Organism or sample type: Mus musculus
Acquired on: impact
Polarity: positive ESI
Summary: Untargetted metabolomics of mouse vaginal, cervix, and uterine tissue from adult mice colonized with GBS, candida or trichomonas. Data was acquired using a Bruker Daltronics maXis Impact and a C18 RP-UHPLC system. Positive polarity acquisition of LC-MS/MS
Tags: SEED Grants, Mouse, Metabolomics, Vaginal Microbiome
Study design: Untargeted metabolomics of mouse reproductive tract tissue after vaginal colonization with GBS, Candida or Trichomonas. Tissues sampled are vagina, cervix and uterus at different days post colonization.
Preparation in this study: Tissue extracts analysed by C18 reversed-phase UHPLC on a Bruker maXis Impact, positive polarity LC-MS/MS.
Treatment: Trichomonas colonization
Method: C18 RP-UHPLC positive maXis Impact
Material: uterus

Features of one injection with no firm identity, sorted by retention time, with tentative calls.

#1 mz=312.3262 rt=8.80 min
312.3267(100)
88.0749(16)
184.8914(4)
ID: The ion is C20H42NO+. This scan alone may not settle the call.

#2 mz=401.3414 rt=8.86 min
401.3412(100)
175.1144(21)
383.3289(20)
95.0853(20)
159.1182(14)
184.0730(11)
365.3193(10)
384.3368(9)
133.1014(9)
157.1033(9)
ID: Neutral losses: 2 H2O to 365.3193. By mass alone: 159.1182 C12H15+, 133.1014 C10H13+, 95.0853 C7H11+.

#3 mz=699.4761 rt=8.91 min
699.4754(100) = C37H68N2O8P+ precursor
184.0735(54) = C5H15NO4P+
505.3326(2)
ID: Tentative composition C37H68N2O8P+.

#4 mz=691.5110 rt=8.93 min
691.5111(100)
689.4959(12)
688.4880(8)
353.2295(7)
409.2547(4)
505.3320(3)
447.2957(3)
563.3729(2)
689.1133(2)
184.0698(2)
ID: Tentative composition C39H72NaO8+. This scan alone may not settle the call.

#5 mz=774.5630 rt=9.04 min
184.0729(100) = C5H15NO4P+
772.5217(36)
773.0233(25)
756.5493(10)
185.0748(6)
757.5508(5)
729.4864(5)
771.4916(4)
164.0073(4)
ID: Tentatively the lipid PC 34:2;O (C42H80NO9P, [M+H]+). (p = 0.53)

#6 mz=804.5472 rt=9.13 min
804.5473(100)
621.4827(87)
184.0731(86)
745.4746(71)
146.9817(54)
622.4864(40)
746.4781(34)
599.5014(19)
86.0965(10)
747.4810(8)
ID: Neutral losses: C3H9N to 745.4746. By mass alone: 86.0965 C5H12N+.

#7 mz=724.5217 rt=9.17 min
146.9811(100)
545.4507(60)
361.2735(55)
523.4692(54) = C31H64NaO4+
669.4414(54)
184.0750(24)
337.2730(21)
364.2613(21)
542.4858(19)
585.5198(18)
ID: Tentative composition C39H76NNaO7P+. (p = 0.66)

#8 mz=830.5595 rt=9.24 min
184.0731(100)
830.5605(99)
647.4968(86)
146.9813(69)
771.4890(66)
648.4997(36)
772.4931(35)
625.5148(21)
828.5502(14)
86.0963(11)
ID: Neutral losses: C3H9N to 771.4890. By mass alone: 86.0963 C5H12N+.

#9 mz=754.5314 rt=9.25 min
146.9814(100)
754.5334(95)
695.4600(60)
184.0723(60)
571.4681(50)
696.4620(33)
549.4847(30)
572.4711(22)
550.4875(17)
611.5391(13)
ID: Neutral losses: C3H9N to 695.4600.

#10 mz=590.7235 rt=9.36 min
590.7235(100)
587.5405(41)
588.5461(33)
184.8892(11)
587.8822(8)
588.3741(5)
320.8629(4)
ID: Likely inorganic or metal-containing ion. This scan alone may not settle the call. (p = 0.78)

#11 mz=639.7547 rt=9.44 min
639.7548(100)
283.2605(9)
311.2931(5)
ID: Likely inorganic or metal-containing ion. This scan alone may not settle the call. (p = 0.78)

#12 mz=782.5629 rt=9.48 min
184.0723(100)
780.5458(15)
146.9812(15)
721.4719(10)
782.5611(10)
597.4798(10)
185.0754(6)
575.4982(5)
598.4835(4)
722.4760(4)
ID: Tentative composition C42H80NNaO8P+. The selected precursor is its M+2 isotope peak. (p = 0.66)

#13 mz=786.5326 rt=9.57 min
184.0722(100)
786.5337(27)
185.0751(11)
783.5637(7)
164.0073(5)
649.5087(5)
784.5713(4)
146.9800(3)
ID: Tentative composition C42H77NO10P+. This scan alone may not settle the call.

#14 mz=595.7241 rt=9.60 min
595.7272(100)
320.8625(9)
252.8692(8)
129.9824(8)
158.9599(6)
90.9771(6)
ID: Likely inorganic or metal-containing ion. (p = 0.65)

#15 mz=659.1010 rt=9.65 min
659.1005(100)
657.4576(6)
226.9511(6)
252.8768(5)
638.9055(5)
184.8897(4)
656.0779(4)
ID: Likely inorganic or metal-containing ion. (p = 0.65)

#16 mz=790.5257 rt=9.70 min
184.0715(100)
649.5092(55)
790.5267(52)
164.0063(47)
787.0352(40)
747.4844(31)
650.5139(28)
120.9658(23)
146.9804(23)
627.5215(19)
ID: Neutral losses: C2H8NO4P to 649.5092.

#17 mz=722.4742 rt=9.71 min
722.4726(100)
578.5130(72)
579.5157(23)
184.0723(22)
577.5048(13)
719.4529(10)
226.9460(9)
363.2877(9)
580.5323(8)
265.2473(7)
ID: Tentative composition C38H70NNaO8P+.

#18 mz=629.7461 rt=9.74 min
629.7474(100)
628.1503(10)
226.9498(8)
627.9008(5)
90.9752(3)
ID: Likely inorganic or metal-containing ion. This scan alone may not settle the call. (p = 0.78)

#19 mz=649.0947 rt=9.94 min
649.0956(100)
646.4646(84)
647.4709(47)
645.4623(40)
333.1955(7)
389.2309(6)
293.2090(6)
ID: Likely inorganic or metal-containing ion. This scan alone may not settle the call. (p = 0.78)

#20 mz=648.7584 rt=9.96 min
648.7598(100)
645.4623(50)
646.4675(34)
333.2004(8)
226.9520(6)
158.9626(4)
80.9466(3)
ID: Likely inorganic or metal-containing ion. This scan alone may not settle the call. (p = 0.78)

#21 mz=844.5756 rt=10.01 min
844.5717(100) = C45H83NO11P+ precursor
780.5401(21) = C40H79NO11P+ loss of C5H4
184.0728(13) = C9H12O4+•
146.9812(8) = C3HNO6+•
781.5490(7)
721.4717(5) = C37H70O11P+
226.9483(5) = C3H2NO9P+•
597.4739(4) = C35H65O7+
819.5391(4)
265.9592(4)
ID: Tentative composition C45H83NO11P+. This scan alone may not settle the call. (p = 0.71)

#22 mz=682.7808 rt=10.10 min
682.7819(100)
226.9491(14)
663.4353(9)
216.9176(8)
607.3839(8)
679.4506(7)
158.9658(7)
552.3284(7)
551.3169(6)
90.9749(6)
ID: Likely inorganic or metal-containing ion. This scan alone may not settle the call. (p = 0.77)

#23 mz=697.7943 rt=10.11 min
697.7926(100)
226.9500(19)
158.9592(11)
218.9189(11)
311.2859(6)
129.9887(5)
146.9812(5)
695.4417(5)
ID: Likely inorganic or metal-containing ion. (p = 0.65)

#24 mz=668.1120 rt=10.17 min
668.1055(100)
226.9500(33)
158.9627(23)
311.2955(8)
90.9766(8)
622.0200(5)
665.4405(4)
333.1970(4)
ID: Likely inorganic or metal-containing ion. This scan alone may not settle the call. (p = 0.78)

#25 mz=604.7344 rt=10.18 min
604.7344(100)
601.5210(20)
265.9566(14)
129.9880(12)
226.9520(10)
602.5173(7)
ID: Likely inorganic or metal-containing ion. (p = 0.80)

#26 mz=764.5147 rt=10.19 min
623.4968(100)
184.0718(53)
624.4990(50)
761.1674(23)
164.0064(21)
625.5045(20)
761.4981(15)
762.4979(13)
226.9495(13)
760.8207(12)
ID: Neutral losses: C2H8NO4P to 623.4968.

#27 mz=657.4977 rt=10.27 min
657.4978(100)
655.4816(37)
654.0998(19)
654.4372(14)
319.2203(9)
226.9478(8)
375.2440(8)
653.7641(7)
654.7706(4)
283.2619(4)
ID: Tentative composition C39H68NaO6+. The selected precursor is its M+2 isotope peak.

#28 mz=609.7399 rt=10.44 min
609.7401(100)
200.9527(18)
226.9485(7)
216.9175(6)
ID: Likely inorganic or metal-containing ion. This scan alone may not settle the call. (p = 0.78)

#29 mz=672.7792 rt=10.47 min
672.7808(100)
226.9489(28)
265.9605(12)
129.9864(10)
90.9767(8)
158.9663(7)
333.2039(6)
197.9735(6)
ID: Likely inorganic or metal-containing ion. (p = 0.80)

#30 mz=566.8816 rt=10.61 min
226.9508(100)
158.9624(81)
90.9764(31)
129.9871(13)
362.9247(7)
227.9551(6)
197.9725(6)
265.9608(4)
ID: Likely inorganic or metal-containing ion. (p = 0.80)

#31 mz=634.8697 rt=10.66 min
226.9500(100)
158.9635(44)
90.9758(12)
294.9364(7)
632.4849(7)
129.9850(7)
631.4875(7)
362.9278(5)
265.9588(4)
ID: Likely inorganic or metal-containing ion. (p = 0.80)

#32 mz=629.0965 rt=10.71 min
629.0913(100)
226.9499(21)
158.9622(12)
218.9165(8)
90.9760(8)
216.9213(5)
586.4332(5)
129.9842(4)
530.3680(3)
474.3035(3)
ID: Likely inorganic or metal-containing ion. (p = 0.80)

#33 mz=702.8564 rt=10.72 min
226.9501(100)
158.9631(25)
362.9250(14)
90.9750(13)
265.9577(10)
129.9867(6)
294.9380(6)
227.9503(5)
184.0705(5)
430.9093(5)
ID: Reads as salt cluster ion (C7H14O21P2Na9+). (p = 0.82)

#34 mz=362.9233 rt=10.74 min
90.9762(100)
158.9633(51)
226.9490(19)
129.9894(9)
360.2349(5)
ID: Likely inorganic or metal-containing ion. (p = 0.80)
